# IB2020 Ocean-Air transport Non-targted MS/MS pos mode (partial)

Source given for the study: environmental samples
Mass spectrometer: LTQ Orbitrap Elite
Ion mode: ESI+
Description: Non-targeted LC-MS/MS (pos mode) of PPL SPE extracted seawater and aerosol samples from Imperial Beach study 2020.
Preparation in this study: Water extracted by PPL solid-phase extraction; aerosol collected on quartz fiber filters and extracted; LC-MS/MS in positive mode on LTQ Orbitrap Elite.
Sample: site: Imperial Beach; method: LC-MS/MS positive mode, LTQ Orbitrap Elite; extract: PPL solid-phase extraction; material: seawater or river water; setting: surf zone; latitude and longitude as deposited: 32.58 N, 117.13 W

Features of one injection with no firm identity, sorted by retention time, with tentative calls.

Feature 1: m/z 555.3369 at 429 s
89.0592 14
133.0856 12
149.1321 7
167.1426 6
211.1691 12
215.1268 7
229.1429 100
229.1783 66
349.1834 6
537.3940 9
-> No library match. Candidate ion formulas, none certain: C26H51O12+ 0.84. If right, neutral C26H50O12, [M+H]+. Assuming C26H51O12+: fragments: 349.1834 C16H29O8+, 229.1783 C13H25O3+, 229.1429 C12H21O4+, 215.1268 C11H19O4+, 211.1691 C13H23O2+, 167.1426 C11H19O+, 149.1321 C11H17+, 89.0592 C4H9O2+.

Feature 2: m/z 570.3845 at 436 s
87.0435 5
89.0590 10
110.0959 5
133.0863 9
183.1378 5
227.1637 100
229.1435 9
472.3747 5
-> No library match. Formula: undetermined. Fragments with one fitting formula: 110.0959 C7H12N+, 89.0590 C4H9O2+, 87.0435 C4H7O2+.

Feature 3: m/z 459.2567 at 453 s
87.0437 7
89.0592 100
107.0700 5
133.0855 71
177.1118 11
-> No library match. Formula: undetermined. Fragments with one fitting formula: 107.0700 C4H11O3+, 89.0592 C4H9O2+, 87.0437 C4H7O2+.

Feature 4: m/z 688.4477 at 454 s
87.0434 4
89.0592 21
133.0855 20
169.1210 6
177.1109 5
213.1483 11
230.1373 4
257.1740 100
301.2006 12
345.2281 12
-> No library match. Formula: undetermined. Fragments with one fitting formula: 89.0592 C4H9O2+.

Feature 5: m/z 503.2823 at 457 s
87.0437 10 C4H7O2+
89.0592 100 C4H9O2+
107.0702 6 C4H11O3+
131.0700 4 C6H11O3+
133.0855 73
149.0960 5 C10H13O+
177.1115 12 C8H17O4+
189.1270 5 C13H17O+
207.1377 5 C13H19O2+
485.2457 6
-> Ion C23H44NaO10+, likely [M+Na]+ of C23H44O10; structure open. This ion alone may not settle the call. Confidence 0.74.

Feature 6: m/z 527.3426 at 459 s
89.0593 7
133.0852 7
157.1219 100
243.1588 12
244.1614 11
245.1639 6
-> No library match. Formula: undetermined. Fragments with one fitting formula: 157.1219 C9H17O2+, 89.0593 C4H9O2+.

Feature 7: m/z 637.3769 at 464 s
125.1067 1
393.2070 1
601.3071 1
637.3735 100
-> Best ion formula, uncertain: C29H58NaO13+. This ion alone may not settle the call.

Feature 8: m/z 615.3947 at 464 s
89.0593 18 C4H9O2+
133.0856 16
157.1216 100 C9H17O2+
177.0104 7
189.9487 7
243.1590 18 C13H23O4+
244.1615 23
245.1638 13
299.7684 6
571.2257 10
-> Best ion formula, uncertain: C29H59O13+. Confidence 0.71.
Possible structures for C29H58O13 [M+H]+ (probability): CCC(C)C(=O)OCCCCOCCOCCOCCOCCOCCOCCOCCOCCOCCOCCO: 0.08; CCCCCCC(=O)OCCOCCOCCOCCOCCOCCOCCOCCOCCOCCOCCO: 0.05; not listed: 0.87

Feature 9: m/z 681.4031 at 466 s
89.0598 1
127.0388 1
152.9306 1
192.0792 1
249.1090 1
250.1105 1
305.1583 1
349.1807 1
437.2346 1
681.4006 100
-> Composition C31H62NaO14+; not identified further. This ion alone may not settle the call.

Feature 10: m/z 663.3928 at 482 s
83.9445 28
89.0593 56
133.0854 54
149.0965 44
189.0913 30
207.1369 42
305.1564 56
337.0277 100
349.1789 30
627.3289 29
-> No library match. Formula: undetermined. Fragments with one fitting formula: 89.0593 C4H9O2+.

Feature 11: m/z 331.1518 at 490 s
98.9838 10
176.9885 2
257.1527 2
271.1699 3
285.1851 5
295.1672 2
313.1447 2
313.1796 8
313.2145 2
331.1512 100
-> Composition C17H24NaO5+; not identified further. This ion alone may not settle the call.

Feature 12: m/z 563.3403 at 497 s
149.0964 1 C10H13O+
151.0762 1
183.0658 1
190.0757 1
219.1382 1 C14H19O2+
281.1736 1 C16H25O4+
393.2017 1
527.3177 12
545.2726 1
563.3371 100 precursor
-> [M+Na]+ of C26H52O11; best candidate, uncertain: CCCCCCCC(=O)OCCOCCOCCOCCOCCOCCOCCOCCOCCO. This ion alone may not settle the call. Confidence 0.70.

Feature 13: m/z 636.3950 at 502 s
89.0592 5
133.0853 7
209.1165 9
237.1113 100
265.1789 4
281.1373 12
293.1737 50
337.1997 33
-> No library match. Candidate ion formulas, none certain: C31H58NO12+ 0.80. Assuming C31H58NO12+: assigned ions: 337.1997 C19H29O5+, 293.1737 C17H25O4+, 281.1373 C15H21O5+, 265.1789 C16H25O3+, 237.1113 C13H17O4+, 209.1165 C12H17O3+, 89.0592 C4H9O2+.

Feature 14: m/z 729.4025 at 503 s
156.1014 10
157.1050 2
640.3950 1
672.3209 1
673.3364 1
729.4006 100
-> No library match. Formula: undetermined. Precursor loses C4H8 to 673.3364. Fragments with one fitting formula: 156.1014 C8H14NO2+.

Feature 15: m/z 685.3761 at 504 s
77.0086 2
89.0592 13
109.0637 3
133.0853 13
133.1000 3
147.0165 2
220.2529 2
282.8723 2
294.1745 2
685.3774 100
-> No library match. Formula: undetermined. Fragments with one fitting formula: 89.0592 C4H9O2+.

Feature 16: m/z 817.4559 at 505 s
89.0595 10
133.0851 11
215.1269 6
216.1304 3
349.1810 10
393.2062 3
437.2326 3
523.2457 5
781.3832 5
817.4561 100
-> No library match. Formula: undetermined. Fragments with one fitting formula: 89.0595 C4H9O2+.

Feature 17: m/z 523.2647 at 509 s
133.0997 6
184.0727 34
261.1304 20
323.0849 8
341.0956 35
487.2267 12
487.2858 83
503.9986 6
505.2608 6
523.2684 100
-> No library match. Formula: undetermined. Precursor loses HCl to 487.2858.

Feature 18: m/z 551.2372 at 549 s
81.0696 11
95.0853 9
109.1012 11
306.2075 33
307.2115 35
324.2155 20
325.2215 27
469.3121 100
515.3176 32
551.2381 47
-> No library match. Formula: undetermined. Fragments with one fitting formula: 109.1012 C8H13+, 95.0853 C7H11+, 81.0696 C6H9+.

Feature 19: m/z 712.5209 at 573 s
87.0440 8 C4H7O2+
89.0592 73 C4H9O2+
95.0855 7 C7H11+
107.0855 8 C8H11+
133.0855 100
177.1117 27 C8H17O4+
184.0727 22 C9H12O4+•
245.2266 15
263.2370 10
307.2626 14 C20H35O2+
-> Ion C36H74NO12+, likely [M+NH4]+ of C36H70O12; structure open. Class: Fatty Acyls. Confidence 0.90.
Possible structures for C36H70O12 [M+NH4]+ (probability): CCCCCCC(O)CC=CCCCCCCCC(=O)OCCOCCOCCOCCOCCOCCOCCOCCOCCO (in silico): 0.11; CCCCCCC(CC=CCCCCCCCC(=O)O)OCCOCCOCCOCCOCCOCCOCCOCCOCCO (in silico): 0.03; not listed: 0.86

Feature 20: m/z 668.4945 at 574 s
83.0849 7 C6H11+
89.0592 84 C4H9O2+
95.0851 8 C7H11+
133.0854 100
177.1115 27 C8H17O4+
184.0725 30 C9H12O4+•
245.2254 15 C18H29+
263.2360 14 C18H31O+
307.2621 12 C20H35O2+
371.2270 12 C16H35O9+
-> Ion C34H70NO11+, likely [M+NH4]+ of C34H66O11; structure open. Confidence 0.83.

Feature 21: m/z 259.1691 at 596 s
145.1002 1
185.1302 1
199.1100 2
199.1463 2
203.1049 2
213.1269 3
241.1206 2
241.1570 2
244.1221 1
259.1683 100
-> Composition C17H23O2+; not identified further.

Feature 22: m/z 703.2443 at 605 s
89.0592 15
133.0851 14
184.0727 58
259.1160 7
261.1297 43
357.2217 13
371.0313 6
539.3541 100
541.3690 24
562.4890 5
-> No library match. Formula: undetermined. Fragments with one fitting formula: 89.0592 C4H9O2+.

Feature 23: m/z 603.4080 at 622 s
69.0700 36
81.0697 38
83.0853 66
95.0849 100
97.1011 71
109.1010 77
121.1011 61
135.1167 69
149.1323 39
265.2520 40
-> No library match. Candidate ion formulas, none certain: C32H59O10+ 0.10. Fragments with one fitting formula: 149.1323 C11H17+, 135.1167 C10H15+, 121.1011 C9H13+, 109.1010 C8H13+, 97.1011 C7H13+, 95.0849 C7H11+, 83.0853 C6H11+, 81.0697 C6H9+, 69.0700 C5H9+.

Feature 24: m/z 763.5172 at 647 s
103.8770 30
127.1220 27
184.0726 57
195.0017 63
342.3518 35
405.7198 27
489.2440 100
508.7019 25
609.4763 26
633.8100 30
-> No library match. Formula: undetermined. Fragments with one fitting formula: 127.1220 C7H15N2+.

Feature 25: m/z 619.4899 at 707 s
339.1767 18 C16H28NaO6+
340.1801 2
619.4898 100 precursor
-> Best ion formula, uncertain: C36H68NaO6+. This scan alone may not settle the call. Confidence 0.71.

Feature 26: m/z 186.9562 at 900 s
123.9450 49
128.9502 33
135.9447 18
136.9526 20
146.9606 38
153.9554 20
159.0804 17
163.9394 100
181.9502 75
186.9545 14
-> Likely inorganic or metal-containing ion. Confidence 0.80.
